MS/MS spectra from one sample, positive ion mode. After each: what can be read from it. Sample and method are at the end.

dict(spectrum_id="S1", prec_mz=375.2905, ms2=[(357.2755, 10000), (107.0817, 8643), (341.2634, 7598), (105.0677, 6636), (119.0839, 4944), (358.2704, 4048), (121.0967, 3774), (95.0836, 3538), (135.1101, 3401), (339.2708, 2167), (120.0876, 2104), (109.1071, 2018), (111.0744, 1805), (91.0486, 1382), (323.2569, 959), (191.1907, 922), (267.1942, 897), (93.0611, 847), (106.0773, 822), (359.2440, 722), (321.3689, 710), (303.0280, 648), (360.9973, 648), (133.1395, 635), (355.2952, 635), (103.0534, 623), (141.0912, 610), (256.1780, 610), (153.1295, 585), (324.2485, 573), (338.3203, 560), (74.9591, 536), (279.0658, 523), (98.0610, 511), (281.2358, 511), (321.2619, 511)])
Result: Composition C24H39O3+; not identified further. Much of the strong signal is not assigned to this ion. tR 1228 s.

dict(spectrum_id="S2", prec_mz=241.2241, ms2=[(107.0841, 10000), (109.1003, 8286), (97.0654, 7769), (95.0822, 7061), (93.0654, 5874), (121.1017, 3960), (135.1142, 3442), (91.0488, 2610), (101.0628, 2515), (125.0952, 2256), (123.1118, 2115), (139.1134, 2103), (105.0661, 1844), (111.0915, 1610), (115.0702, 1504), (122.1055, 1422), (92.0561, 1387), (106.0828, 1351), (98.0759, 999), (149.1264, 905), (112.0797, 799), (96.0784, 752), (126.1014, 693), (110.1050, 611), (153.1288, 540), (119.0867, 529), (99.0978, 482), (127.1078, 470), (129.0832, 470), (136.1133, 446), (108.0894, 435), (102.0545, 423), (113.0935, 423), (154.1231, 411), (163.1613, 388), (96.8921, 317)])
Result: No annotation. tR 1234 s.

dict(spectrum_id="S3", prec_mz=478.3523, ms2=[(460.3404, 10000, "C28H46NO4+"), (461.3421, 3545), (341.2805, 3035, "C24H37O+"), (323.2671, 2490), (120.0667, 2131, "C4H10NO3+"), (407.2885, 1488, "C28H39O2+"), (107.0863, 1212, "C8H11+"), (342.2774, 1163, "C23H36NO+"), (299.2511, 813), (102.0531, 790, "C4H8NO2+"), (119.0847, 687, "C9H11+"), (324.2747, 643), (478.3471, 638, "C28H48NO5+ (precursor)"), (462.3462, 620), (400.2831, 603, "C25H38NO3+"), (95.0827, 549), (408.2989, 514), (442.3258, 437, "C28H44NO3+"), (343.2836, 425), (91.0525, 405, "C7H7+"), (105.0633, 388), (300.2535, 374), (121.0705, 339), (461.4874, 284), (133.1033, 276), (317.2593, 264), (425.2964, 264), (109.1009, 250), (103.0519, 227), (459.3262, 218), (298.1923, 215), (117.0652, 213), (325.2017, 204)])
Result: Tentatively threoninolithocholic acid, CC(O)C(NC(=O)CCC(C)C1CCC2C3CCC4CC(O)CCC4(C)C3CCC12C)C(=O)O or a related isomer (C28H47NO5, [M+H]+). Class: Steroids and steroid derivatives. tR 1207 s.
Chance of each structure for C28H47NO5 [M+H]+: threoninolithocholic acid, CC(O)C(NC(=O)CCC(C)C1CCC2C3CCC4CC(O)CCC4(C)C3CCC12C)C(=O)O, p=35%; not listed, p=65%

dict(spectrum_id="S4", prec_mz=388.3087, ms2=[(120.0647, 10000, "C4H10NO3+"), (370.2936, 8896, "C21H40NO4+"), (102.0522, 4873), (368.2702, 2913), (371.3091, 2585), (352.2855, 2378, "C21H38NO3+"), (369.2753, 1736), (105.0713, 1410, "C8H9+"), (335.3015, 1230), (95.0870, 1185, "C7H11+"), (372.3037, 1049), (353.2972, 841), (337.2489, 742), (324.2798, 723), (97.0652, 714, "C6H9O+"), (103.0660, 678), (101.0598, 524, "C5H9O2+"), (279.2424, 524), (107.0874, 497), (111.1403, 470), (316.1494, 470), (340.2820, 461, "C20H38NO3+"), (96.9929, 452, "C4HO3+"), (106.0764, 443), (113.0919, 443), (143.0686, 443, "C7H11O3+"), (254.1343, 443), (345.2620, 443, "C19H37O5+"), (129.0615, 425), (322.2226, 416), (353.1298, 416), (92.0577, 407), (334.2732, 407, "C21H36NO2+"), (342.2890, 407), (343.1268, 407), (354.3255, 407)])
Result: Ion formula probably C21H42NO5+. Class: Carboxylic acids and derivatives. tR 1225 s.
Chance of each structure for C21H41NO5 [M+H]+: CCCCCCCCCCCCCCC(O)CC(=O)NC(C(=O)O)C(C)O (in silico), p=11%; not listed, p=89%

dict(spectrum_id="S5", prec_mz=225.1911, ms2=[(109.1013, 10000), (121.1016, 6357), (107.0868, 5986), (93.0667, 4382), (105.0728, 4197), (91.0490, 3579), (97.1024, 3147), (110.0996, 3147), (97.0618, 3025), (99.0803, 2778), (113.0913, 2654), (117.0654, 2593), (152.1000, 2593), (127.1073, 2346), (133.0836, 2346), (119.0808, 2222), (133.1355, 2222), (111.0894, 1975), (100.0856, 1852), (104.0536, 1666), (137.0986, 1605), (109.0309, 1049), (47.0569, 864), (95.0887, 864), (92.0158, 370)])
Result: No confident match or formula. tR 1195 s.

dict(spectrum_id="S6", prec_mz=439.3521, ms2=[(421.3403, 10000, "C25H45N2O3+"), (299.2572, 7759, "C18H35O3+"), (422.3413, 2986), (140.1079, 1522, "C8H14NO+"), (300.2695, 1333), (403.3327, 1267, "C25H43N2O2+"), (379.2269, 829), (268.2680, 540), (424.3583, 531), (369.2698, 504, "C20H37N2O4+"), (370.2589, 469), (423.3206, 452, "C24H43N2O4+"), (109.0948, 439), (123.1112, 421), (105.0655, 412, "C3H9N2O2+"), (351.2258, 338), (437.2876, 338), (143.0782, 333), (117.0817, 307), (407.1693, 303), (404.3221, 294), (282.1698, 267), (107.0537, 263), (380.2236, 246), (141.1087, 232), (156.0914, 232), (112.1013, 228), (416.2438, 228), (111.0380, 224), (93.0645, 219), (98.9848, 219), (104.0576, 219), (310.1988, 215), (332.1643, 215), (263.1607, 211), (322.1026, 211)])
Result: Ion formula probably C25H47N2O4+. tR 1221 s.

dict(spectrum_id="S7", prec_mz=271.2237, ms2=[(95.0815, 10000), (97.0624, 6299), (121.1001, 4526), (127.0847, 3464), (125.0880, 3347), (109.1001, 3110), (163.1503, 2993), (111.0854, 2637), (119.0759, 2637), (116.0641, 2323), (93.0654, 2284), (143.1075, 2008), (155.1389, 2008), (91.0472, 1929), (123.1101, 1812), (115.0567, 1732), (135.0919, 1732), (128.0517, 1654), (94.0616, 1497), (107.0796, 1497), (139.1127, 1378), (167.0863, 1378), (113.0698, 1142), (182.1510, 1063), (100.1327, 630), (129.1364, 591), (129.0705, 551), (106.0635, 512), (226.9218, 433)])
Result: Not annotated. tR 1200 s.

dict(spectrum_id="S8", prec_mz=419.2437, ms2=[(105.0681, 10000, "C8H9+"), (383.2201, 7314, "C24H31O4+"), (347.1985, 5303, "C24H27O2+"), (365.2101, 4890, "C24H29O3+"), (107.0788, 4885), (117.0686, 4705, "C9H9+"), (103.0511, 2656), (129.0679, 2559, "C10H9+"), (131.0812, 2443), (384.2272, 2365), (91.0511, 2227), (128.0591, 1959), (367.2228, 1758), (319.2035, 1534, "C23H27O+"), (115.0555, 1514, "C9H7+"), (119.0767, 1272), (366.2144, 1148), (348.2033, 1083), (93.0665, 1027), (121.0907, 1021), (143.0838, 1019, "C11H11+"), (130.0731, 909), (369.2414, 823), (106.0719, 807), (385.2302, 807), (329.1880, 798, "C24H25O+"), (133.0777, 775), (92.0516, 760), (116.0613, 720), (118.0711, 711), (141.0664, 688), (337.2159, 675, "C23H29O2+"), (123.0414, 665), (147.1097, 590), (349.2132, 590), (302.0992, 580)])
Result: Ion formula probably C24H35O6+. tR 1175 s.

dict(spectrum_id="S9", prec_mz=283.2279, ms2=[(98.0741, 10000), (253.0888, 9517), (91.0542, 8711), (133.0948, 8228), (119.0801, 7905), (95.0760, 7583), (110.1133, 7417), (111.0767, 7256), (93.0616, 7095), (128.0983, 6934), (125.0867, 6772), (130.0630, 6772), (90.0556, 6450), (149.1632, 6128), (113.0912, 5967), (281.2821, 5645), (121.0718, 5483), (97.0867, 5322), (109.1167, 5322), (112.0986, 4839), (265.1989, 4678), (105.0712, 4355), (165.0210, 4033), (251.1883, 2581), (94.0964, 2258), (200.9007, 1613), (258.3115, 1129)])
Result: No annotation. tR 1179 s.

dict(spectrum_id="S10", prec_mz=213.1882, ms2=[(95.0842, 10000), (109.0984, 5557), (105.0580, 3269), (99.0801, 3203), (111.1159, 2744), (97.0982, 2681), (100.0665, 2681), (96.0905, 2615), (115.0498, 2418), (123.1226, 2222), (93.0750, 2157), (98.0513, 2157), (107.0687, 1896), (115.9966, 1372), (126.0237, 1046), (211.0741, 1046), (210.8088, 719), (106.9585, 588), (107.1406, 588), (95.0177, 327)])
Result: Unknown. tR 1200 s.

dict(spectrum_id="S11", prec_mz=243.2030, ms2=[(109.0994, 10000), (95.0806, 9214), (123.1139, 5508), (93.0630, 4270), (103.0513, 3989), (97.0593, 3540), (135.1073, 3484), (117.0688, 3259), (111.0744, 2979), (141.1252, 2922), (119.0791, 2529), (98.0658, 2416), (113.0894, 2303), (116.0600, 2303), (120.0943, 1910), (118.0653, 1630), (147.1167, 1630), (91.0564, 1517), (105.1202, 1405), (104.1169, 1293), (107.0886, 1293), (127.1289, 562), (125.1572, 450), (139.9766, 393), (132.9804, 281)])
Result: By mass alone: 119.0791 C4H11N2O2+. tR 1186 s.

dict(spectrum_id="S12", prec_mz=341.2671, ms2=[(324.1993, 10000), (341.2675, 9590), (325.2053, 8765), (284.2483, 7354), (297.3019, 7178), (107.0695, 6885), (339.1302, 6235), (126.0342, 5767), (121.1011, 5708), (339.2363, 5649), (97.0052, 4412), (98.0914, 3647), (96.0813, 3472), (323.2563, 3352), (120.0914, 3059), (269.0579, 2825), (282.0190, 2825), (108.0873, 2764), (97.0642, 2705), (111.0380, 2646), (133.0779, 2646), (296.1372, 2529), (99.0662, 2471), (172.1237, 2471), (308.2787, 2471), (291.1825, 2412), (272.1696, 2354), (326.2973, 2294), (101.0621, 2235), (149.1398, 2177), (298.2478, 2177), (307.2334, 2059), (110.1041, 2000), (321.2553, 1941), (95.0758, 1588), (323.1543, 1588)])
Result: Losses from the precursor: H2O to 323.2563. By mass alone: 149.1398 C5H17N4O+, 121.1011 C9H13+, 107.0695 C4H11O3+, 96.0813 C6H10N+. tR 1215 s.

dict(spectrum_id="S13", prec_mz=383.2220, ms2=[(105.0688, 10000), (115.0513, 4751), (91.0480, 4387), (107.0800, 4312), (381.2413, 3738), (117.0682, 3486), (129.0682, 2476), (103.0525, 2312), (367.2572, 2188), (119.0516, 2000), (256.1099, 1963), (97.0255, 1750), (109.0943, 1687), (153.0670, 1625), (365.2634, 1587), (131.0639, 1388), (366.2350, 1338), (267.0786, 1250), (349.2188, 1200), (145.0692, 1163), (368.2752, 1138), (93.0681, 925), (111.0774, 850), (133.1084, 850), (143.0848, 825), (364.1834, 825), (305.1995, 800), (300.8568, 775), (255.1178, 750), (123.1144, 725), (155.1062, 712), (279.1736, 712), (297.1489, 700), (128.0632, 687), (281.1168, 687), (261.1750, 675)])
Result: Ion formula probably C24H31O4+. Much of the strong signal is not assigned to this ion. tR 1178 s.

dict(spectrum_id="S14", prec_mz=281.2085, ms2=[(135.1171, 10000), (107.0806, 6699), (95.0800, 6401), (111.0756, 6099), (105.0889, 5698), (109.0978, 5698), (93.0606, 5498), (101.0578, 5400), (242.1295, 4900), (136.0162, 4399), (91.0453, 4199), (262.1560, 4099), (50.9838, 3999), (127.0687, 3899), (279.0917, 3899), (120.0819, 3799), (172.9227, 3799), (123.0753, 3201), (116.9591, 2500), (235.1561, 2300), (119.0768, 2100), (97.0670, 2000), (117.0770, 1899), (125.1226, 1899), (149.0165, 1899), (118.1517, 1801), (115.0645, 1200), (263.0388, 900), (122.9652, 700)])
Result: By mass alone: 135.1171 C10H15+, 105.0889 C5H13O2+. tR 1234 s.

dict(spectrum_id="S15", prec_mz=505.3635, ms2=[(416.3110, 10000, "C26H42NO3+"), (398.2989, 9805), (487.3472, 4609, "C29H47N2O4+"), (399.3077, 3540, "C23H43O5+"), (341.2798, 3499), (323.2726, 2517, "C24H35+"), (105.0697, 2362, "C8H9+"), (488.3461, 2208), (370.3093, 1501, "C25H40NO+"), (342.2878, 1299), (353.2476, 1129), (417.3313, 1088), (396.2613, 1031), (418.3139, 885), (324.2628, 844), (107.0894, 771), (400.3090, 771), (457.3445, 739, "C28H45N2O3+"), (120.0789, 682, "C8H10N+"), (119.0829, 657), (354.2475, 609), (129.0604, 593), (369.2455, 576), (145.0977, 568, "C6H13N2O2+"), (430.3159, 544), (121.0991, 528, "C9H13+"), (263.1014, 495, "C13H15N2O4+"), (489.3103, 487), (371.2659, 479, "C23H35N2O2+"), (389.2658, 463, "C24H37O4+"), (393.3231, 438, "C27H41N2+"), (286.1652, 430, "C14H24NO5+"), (401.2148, 430), (453.3090, 430, "C28H41N2O3+"), (434.2889, 422, "C25H40NO5+"), (312.1221, 414)])
Result: [M+H]+ of C29H48N2O5; best candidate, uncertain: CC(NC1CCC2(C)C(CCC3C2CCC2(C)C(C(C)CCC(=O)NCC(=O)O)CCC32)C1)C(=O)O. tR 1188 s.
Chance of each structure for C29H48N2O5 [M+H]+: CC(NC1CCC2(C)C(CCC3C2CCC2(C)C(C(C)CCC(=O)NCC(=O)O)CCC32)C1)C(=O)O, p=50%; CC(NC(=O)CNC(=O)CCC(C)C1CCC2C3CCC4CC(O)CCC4(C)C3CCC12C)C(=O)O (in silico), p=8%; not listed, p=42%

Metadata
Sample origin: Bacillus velezensis
Instrument: micrOTOF-Q II
Sample: insecticidal activity class: C; medium: A1 liquid medium; extract: ethyl acetate; method: C18 reverse phase, ESI positive, micrOTOF-Q II; material: bacterial culture extract
Project: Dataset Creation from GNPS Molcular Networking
